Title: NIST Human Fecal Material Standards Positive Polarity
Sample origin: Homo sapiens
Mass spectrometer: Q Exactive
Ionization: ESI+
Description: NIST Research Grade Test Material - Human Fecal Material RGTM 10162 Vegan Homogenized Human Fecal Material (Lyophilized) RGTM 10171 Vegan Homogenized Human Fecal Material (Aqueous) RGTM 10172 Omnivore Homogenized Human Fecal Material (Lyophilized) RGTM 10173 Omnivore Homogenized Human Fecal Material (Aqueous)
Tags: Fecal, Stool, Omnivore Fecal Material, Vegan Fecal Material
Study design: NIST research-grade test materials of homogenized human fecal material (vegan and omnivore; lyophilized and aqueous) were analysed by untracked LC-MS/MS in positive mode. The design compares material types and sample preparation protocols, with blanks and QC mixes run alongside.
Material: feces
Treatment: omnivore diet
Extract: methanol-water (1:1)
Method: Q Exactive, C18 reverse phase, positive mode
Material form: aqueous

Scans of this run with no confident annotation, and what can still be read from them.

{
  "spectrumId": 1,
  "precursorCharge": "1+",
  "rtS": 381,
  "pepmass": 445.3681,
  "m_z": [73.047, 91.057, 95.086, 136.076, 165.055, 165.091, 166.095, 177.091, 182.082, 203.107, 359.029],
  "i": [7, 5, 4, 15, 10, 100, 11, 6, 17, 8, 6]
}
C29H49O3+; most likely C29H48O3 as [M+H]+. No structure assigned. Likely class: Prenol lipids. (p = 0.84).
Peak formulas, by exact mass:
- 203.107: C13H15O2+
- 177.091: C11H13O2+
- 165.091: C10H13O2+
- 165.055: C9H9O3+
- 95.086: C7H11+

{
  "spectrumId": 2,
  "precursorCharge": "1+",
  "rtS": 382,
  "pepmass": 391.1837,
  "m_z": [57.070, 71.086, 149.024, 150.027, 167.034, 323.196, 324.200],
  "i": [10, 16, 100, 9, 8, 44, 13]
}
Ion formula probably C15H27N4O8+. The call may need more than this one scan. (p = 0.54).
Peak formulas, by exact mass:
- 167.034: C8H7O4+
- 149.024: C8H5O3+
- 71.086: C5H11+
- 57.070: C4H9+

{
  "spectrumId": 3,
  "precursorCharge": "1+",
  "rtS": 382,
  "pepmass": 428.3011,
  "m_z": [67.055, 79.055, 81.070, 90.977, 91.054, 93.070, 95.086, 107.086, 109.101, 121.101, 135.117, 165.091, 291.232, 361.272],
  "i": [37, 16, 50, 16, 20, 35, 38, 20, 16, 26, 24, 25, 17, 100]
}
C23H42NO6+; most likely C23H38O6 as [M+NH4]+. No structure assigned. Likely class: Fatty Acyls. (p = 0.98).
Peak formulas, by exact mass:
- 291.232: C19H31O2+
- 165.091: C10H13O2+
- 135.117: C10H15+
- 121.101: C9H13+
- 109.101: C8H13+
- 107.086: C8H11+
- 95.086: C7H11+
- 93.070: C7H9+
- 91.054: C7H7+
- 81.070: C6H9+
- 79.055: C6H7+
- 67.055: C5H7+

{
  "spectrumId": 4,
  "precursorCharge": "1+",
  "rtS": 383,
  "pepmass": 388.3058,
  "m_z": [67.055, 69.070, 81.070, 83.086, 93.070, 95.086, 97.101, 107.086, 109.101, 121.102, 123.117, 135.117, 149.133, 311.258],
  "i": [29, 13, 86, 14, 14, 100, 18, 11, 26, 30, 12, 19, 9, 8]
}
Tentatively 1,4r-diacetoxy-2r-hydroxy-n-heptadeca-16-ene, C=CCCCCCCCCCCCC(CC(O)COC(C)=O)OC(C)=O or a related isomer (C21H38O5, [M+NH4]+). Likely class: Fatty Acyls. (p = 0.51).
Structure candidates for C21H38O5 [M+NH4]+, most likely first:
- 1,4r-diacetoxy-2r-hydroxy-n-heptadeca-16-ene, C=CCCCCCCCCCCCC(CC(O)COC(C)=O)OC(C)=O (23%)
- 1,2r-diacetoxy-4r-hydroxy-n-heptadeca-16-ene, C=CCCCCCCCCCCCC(O)CC(COC(C)=O)OC(C)=O (10%)
- [(2R,4R)-2-acetyloxy-1-hydroxyheptadec-16-en-4-yl] acetate, C=CCCCCCCCCCCCC(CC(CO)OC(C)=O)OC(C)=O (6%)
- not listed (61%)
Peak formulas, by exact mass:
- 311.258: C19H35O3+ (loss of C2H7NO2)
- 149.133: C11H17+
- 135.117: C10H15+
- 123.117: C9H15+
- 121.102: C9H13+
- 109.101: C8H13+
- 107.086: C8H11+
- 97.101: C7H13+
- 95.086: C7H11+
- 93.070: C7H9+
- 83.086: C6H11+
- 81.070: C6H9+
- 69.070: C5H9+
- 67.055: C5H7+

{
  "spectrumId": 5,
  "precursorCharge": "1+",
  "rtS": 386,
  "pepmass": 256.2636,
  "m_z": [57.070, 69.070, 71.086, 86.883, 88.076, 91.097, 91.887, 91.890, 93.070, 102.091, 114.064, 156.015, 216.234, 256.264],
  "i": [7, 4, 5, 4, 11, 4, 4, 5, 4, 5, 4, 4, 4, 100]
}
C16H34NO+; most likely C16H33NO as [M+H]+. No structure assigned.

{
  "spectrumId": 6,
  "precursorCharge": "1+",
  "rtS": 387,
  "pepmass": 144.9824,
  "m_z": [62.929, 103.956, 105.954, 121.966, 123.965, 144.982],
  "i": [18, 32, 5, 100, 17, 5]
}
Reads as inorganic or metal-containing ion. (p = 0.80)

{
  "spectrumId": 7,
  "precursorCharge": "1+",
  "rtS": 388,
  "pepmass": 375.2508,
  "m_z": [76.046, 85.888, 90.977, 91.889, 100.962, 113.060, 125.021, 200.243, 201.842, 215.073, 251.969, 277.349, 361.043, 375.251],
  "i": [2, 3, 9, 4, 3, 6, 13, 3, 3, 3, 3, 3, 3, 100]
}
Ion formula probably C21H36NaO4+.

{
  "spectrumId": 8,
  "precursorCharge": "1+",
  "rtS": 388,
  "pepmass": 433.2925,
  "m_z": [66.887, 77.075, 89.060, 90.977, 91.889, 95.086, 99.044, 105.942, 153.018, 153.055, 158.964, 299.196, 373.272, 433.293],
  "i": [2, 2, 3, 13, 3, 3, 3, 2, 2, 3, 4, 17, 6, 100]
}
Mass differences fit C2H4O2 to 373.272. Low-mass fragments fit 153.055 C8H9O3+, 99.044 C5H7O2+, 95.086 C7H11+, 89.060 C4H9O2+. Often a marker: 89.060 (polyethylene glycol unit); isomers are possible.

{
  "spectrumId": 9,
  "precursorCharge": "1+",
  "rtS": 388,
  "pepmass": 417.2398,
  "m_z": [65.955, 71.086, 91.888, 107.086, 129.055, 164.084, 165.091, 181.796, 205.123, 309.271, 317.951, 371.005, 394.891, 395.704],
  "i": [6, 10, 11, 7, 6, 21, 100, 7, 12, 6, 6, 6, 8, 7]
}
Low-mass fragments fit 129.055 C6H9O3+, 107.086 C8H11+, 71.086 C5H11+. Formula candidates: C21H38O6P+ (55% of fragment height).

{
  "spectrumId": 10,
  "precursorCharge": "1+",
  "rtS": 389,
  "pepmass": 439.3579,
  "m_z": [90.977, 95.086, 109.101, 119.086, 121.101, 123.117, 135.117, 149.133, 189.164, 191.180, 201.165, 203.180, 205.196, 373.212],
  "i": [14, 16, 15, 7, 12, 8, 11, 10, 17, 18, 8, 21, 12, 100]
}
The ion is C30H47O2+. Likely class: Prenol lipids. (p = 1.00).
Peak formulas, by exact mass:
- 205.196: C15H25+
- 203.180: C15H23+
- 201.165: C15H21+
- 191.180: C14H23+
- 189.164: C14H21+
- 149.133: C11H17+
- 135.117: C10H15+
- 123.117: C9H15+
- 121.101: C9H13+
- 119.086: C9H11+
- 109.101: C8H13+
- 95.086: C7H11+

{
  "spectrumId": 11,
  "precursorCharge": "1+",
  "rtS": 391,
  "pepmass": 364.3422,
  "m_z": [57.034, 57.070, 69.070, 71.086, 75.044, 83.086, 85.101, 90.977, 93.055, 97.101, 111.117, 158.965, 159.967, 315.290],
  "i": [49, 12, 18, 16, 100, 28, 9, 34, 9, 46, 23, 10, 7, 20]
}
Tentatively 1-O-(2R-methoxy-hexadecyl)-glycerol, CCCCCCCCCCCCCCC(COCC(O)CO)OC or a related isomer (C20H42O4, [M+NH4]+). (p = 0.51).
Structure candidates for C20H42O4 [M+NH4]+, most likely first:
- 1-O-(2R-methoxy-hexadecyl)-glycerol, CCCCCCCCCCCCCCC(COCC(O)CO)OC (51%)
- 3-(1-methoxyhexadecoxy)propane-1,2-diol, CCCCCCCCCCCCCCCC(OC)OCC(O)CO (6%)
- not listed (43%)
Peak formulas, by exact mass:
- 315.290: C19H39O3+ (loss of CH7NO)
- 111.117: C8H15+
- 97.101: C7H13+
- 93.055: C3H9O3+
- 85.101: C6H13+
- 83.086: C6H11+
- 75.044: C3H7O2+
- 71.086: C5H11+
- 69.070: C5H9+
- 57.070: C4H9+
- 57.034: C3H5O+

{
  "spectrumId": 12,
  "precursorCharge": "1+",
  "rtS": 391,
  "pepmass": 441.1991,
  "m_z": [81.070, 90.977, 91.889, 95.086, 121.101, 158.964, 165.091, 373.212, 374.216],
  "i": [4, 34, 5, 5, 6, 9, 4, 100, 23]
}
Low-mass fragments fit 121.101 C9H13+, 95.086 C7H11+.

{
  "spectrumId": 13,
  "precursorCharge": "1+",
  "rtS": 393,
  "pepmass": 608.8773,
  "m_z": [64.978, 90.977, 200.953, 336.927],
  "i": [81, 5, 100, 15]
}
Reads as inorganic or metal-containing ion. (p = 0.80)

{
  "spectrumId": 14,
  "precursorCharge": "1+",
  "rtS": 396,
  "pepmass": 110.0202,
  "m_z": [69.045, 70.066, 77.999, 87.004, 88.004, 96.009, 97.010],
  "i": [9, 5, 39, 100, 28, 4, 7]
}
Likely magnesium adduct ion: MgC2H4N3O+. (p = 0.91)

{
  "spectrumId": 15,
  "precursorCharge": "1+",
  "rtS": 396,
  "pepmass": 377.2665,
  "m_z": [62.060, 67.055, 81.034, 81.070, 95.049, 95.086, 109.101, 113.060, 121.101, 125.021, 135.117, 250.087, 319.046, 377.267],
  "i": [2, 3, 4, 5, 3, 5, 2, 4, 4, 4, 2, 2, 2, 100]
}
C21H38NaO4+; most likely C21H38O4 as [M+Na]+. No structure assigned. This scan alone may not settle the call. (p = 0.78).
Peak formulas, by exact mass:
- 377.267: C21H38NaO4+ (precursor)
- 135.117: C10H15+
- 125.021: C4H6NaO3+
- 121.101: C9H13+
- 113.060: C6H9O2+
- 109.101: C8H13+
- 95.086: C7H11+
- 95.049: C6H7O+
- 81.070: C6H9+
- 81.034: C5H5O+
- 67.055: C5H7+

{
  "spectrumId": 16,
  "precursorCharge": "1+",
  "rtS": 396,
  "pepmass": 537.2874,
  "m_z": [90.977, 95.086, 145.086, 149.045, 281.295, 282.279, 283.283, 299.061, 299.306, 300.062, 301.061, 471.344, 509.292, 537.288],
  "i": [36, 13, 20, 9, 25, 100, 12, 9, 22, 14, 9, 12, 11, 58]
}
Mass differences fit CO to 509.292. Low-mass fragments fit 145.086 C7H13O3+, 95.086 C7H11+.

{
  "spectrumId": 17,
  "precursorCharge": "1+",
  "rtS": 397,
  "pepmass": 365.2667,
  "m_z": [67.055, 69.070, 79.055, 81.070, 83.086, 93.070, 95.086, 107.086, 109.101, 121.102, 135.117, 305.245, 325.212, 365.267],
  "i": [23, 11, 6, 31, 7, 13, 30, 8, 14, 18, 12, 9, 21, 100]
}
C20H38NaO4+; most likely C20H38O4 as [M+Na]+. No structure assigned. Likely class: Fatty Acyls. (p = 0.89).
Structure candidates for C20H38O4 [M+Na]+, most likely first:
- 12-acetyloxyoctadecanoic acid, CCCCCCC(CCCCCCCCCCC(=O)O)OC(C)=O (14%)
- 9-acetyloxyoctadecanoic acid, CCCCCCCCCC(CCCCCCCC(=O)O)OC(C)=O (8%)
- 8-acetyloxyoctadecanoic acid, CCCCCCCCCCC(CCCCCCC(=O)O)OC(C)=O (5%)
- 10-acetyloxyoctadecanoic acid, CCCCCCCCC(CCCCCCCCC(=O)O)OC(C)=O (5%)
- not listed (68%)
Peak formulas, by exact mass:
- 365.267: C20H38NaO4+ (precursor)
- 305.245: C18H34NaO2+ (loss of C2H4O2)
- 135.117: C10H15+
- 121.102: C9H13+
- 109.101: C8H13+
- 107.086: C8H11+
- 95.086: C7H11+
- 93.070: C7H9+
- 83.086: C6H11+
- 81.070: C6H9+
- 79.055: C6H7+
- 69.070: C5H9+
- 67.055: C5H7+

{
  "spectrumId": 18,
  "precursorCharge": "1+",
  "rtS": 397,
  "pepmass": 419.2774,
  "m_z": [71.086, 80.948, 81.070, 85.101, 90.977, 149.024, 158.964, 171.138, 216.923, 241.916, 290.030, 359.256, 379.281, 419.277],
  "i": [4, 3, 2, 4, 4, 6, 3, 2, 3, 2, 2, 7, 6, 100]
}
Ion formula probably C23H40NaO5+. (p = 0.73).
Peak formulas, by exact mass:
- 419.277: C23H40NaO5+ (precursor)
- 359.256: C21H36NaO3+ (loss of C2H4O2)
- 171.138: C10H19O2+
- 149.024: C8H5O3+
- 85.101: C6H13+
- 81.070: C6H9+
- 71.086: C5H11+

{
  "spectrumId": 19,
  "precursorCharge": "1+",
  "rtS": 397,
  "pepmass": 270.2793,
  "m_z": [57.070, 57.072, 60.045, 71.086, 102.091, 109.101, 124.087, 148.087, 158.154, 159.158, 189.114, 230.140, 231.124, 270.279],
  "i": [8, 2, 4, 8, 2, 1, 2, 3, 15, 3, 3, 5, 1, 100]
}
C17H36NO+; most likely C17H35NO as [M+H]+. No structure assigned. (p = 0.89).
Structure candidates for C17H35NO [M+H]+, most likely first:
- N-octylnonanamide, CCCCCCCCNC(=O)CCCCCCCC (10%)
- N,N-bis(2-ethylhexyl)formamide, CCCCC(CC)CN(C=O)CC(CC)CCCC (5%)
- 7-methyl-N-octyloctanamide, CCCCCCCCNC(=O)CCCCCC(C)C (4%)
- not listed (81%)
Peak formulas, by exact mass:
- 270.279: C17H36NO+ (precursor)
- 158.154: C9H20NO+
- 109.101: C8H13+
- 102.091: C5H12NO+
- 71.086: C5H11+
- 60.045: C2H6NO+
- 57.070: C4H9+

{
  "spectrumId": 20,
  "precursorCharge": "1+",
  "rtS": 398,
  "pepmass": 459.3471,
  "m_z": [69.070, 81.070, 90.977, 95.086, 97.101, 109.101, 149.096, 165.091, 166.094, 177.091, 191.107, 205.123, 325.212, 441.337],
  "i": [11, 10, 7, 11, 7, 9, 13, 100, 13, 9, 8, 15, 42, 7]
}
C29H47O4+; most likely C29H46O4 as [M+H]+. No structure assigned. Likely class: Prenol lipids. (p = 0.72).
Structure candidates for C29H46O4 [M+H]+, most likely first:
- CC(=CCCC(C)CCCC(C)CCCC1(C)CCc2c(C)c(O)c(C)c(C)c2O1)C(=O)O (in silico) (14%)
- Cc1c(C)c2c(c(C=O)c1O)CCC(C)(C(=O)CCC(C)CCCC(C)CCCC(C)C)O2 (10%)
- not listed (76%)
Peak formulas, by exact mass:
- 441.337: C29H45O3+ (loss of H2O)
- 205.123: C13H17O2+
- 191.107: C12H15O2+
- 177.091: C11H13O2+
- 165.091: C10H13O2+
- 149.096: C10H13O+
- 109.101: C8H13+
- 97.101: C7H13+
- 95.086: C7H11+
- 81.070: C6H9+
- 69.070: C5H9+

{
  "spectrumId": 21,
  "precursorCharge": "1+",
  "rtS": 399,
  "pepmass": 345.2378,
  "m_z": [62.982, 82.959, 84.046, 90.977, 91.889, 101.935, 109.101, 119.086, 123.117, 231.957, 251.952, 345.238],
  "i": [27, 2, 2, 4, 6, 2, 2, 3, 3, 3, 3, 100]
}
Low-mass fragments fit 123.117 C9H15+, 119.086 C9H11+, 109.101 C8H13+.

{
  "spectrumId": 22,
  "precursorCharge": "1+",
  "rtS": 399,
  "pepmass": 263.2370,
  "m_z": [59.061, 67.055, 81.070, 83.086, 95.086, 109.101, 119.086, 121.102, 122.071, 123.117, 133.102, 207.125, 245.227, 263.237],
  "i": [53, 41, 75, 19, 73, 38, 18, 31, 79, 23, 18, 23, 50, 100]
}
The ion is C18H31O+. (p = 1.00).
Peak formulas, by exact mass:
- 263.237: C18H31O+ (precursor)
- 245.227: C18H29+ (loss of H2O)
- 133.102: C10H13+
- 123.117: C9H15+
- 121.102: C9H13+
- 119.086: C9H11+
- 109.101: C8H13+
- 95.086: C7H11+
- 83.086: C6H11+
- 81.070: C6H9+
- 67.055: C5H7+

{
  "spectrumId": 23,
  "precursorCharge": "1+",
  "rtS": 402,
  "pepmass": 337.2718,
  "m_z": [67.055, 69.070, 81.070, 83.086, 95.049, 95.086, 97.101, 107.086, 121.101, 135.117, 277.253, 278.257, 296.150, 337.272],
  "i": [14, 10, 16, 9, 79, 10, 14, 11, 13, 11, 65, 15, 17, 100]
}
Tentatively methyl 11-hydroxyoctadecanoate, CCCCCCCC(O)CCCCCCCCCC(=O)OC or a related isomer (C19H38O3, [M+Na]+). Likely class: Fatty Acyls. This ion alone may not settle the call. (p = 0.50).
Peak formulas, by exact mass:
- 337.272: C19H38NaO3+ (precursor)
- 277.253: C19H33O+ (loss of H5NaO2)
- 135.117: C10H15+
- 121.101: C9H13+
- 107.086: C8H11+
- 97.101: C7H13+
- 95.086: C7H11+
- 95.049: C6H7O+
- 83.086: C6H11+
- 81.070: C6H9+
- 69.070: C5H9+
- 67.055: C5H7+

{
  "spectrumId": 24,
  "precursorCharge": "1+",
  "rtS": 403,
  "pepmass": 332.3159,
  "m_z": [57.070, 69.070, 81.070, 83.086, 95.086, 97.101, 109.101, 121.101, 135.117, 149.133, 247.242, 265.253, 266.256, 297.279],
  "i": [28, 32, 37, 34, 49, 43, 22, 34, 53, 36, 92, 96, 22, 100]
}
Tentatively methyl 11-hydroxyoctadecanoate, CCCCCCCC(O)CCCCCCCCCC(=O)OC or a related isomer (C19H38O3, [M+NH4]+). (p = 0.51).
Structure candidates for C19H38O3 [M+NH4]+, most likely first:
- Methyl 12-hydroxyoctadecanoate, CCCCCCC(O)CCCCCCCCCCC(=O)OC (14%)
- methyl 10-hydroxyoctadecanoate, CCCCCCCCC(O)CCCCCCCCC(=O)OC (10%)
- methyl (9R)-9-hydroxyoctadecanoate, CCCCCCCCCC(O)CCCCCCCC(=O)OC (8%)
- methyl 11-hydroxyoctadecanoate, CCCCCCCC(O)CCCCCCCCCC(=O)OC (7%)
- methyl 13-hydroxyoctadecanoate, CCCCCC(O)CCCCCCCCCCCC(=O)OC (3%)
- not listed (58%)
Peak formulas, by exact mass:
- 297.279: C19H37O2+ (loss of H2O + NH3)
- 265.253: C18H33O+ (loss of CH9NO2)
- 247.242: C18H31+ (loss of CH11NO3)
- 149.133: C11H17+
- 135.117: C10H15+
- 121.101: C9H13+
- 109.101: C8H13+
- 97.101: C7H13+
- 95.086: C7H11+
- 83.086: C6H11+
- 81.070: C6H9+
- 69.070: C5H9+
- 57.070: C4H9+

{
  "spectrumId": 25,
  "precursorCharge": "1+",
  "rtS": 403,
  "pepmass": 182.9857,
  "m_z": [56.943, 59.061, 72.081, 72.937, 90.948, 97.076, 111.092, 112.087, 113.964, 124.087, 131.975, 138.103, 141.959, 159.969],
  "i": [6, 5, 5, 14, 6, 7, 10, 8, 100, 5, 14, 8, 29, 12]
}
Reads as inorganic or metal-containing ion. (p = 0.80)

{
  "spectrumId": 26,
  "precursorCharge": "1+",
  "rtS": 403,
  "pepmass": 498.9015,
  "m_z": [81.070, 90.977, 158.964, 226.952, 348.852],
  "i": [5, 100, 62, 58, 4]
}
Likely salt cluster ion: C7H3O10F6Na6+. (p = 0.96)

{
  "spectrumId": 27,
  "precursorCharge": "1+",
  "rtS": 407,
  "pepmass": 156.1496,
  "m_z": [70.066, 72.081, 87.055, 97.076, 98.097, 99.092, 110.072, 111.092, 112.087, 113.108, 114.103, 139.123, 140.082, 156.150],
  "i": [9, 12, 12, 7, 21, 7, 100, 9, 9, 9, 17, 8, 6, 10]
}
Ion formula probably C8H18N3+. Some main peaks are unassigned, so the spectrum may be mixed.

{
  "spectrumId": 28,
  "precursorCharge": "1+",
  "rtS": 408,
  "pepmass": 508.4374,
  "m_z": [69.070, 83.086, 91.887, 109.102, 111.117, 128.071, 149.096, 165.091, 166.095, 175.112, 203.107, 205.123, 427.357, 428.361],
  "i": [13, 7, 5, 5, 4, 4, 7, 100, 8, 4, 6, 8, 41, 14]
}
C31H58NO4+; most likely C31H54O4 as [M+NH4]+. No structure assigned. (p = 0.83).
Peak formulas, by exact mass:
- 427.357: C29H47O2+ (loss of C2H11NO2)
- 205.123: C13H17O2+
- 203.107: C13H15O2+
- 175.112: C12H15O+
- 165.091: C10H13O2+
- 149.096: C10H13O+
- 111.117: C8H15+
- 109.102: C8H13+
- 83.086: C6H11+
- 69.070: C5H9+

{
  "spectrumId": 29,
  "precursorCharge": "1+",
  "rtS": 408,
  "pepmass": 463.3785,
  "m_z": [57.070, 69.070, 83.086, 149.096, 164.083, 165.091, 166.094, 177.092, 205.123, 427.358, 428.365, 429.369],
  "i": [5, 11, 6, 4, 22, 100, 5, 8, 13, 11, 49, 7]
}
Tentatively Cc1c(C)c2c(c(C)c1O)CCC(C)(CCCC(C)CCCC(C)(O)CCCC(C)(C)O)O2 or a related isomer (C29H50O4, [M+H]+). Likely class: Prenol lipids. (p = 0.51).
Structure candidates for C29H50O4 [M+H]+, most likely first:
- Cc1c(C)c2c(c(C)c1O)CCC(C)(CCCC(C)CCCC(C)(O)CCCC(C)(C)O)O2 (14%)
- Cc1c(C)c2c(c(C)c1O)CCC(C)(CCCC(C)CC(O)CC(C)CCCC(C)(C)O)O2 (5%)
- not listed (81%)
Peak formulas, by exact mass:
- 428.365: C29H48O2+•
- 427.358: C29H47O2+ (loss of 2 H2O)
- 205.123: C13H17O2+
- 177.092: C11H13O2+
- 165.091: C10H13O2+
- 164.083: C10H12O2+•
- 149.096: C10H13O+
- 83.086: C6H11+
- 69.070: C5H9+
- 57.070: C4H9+
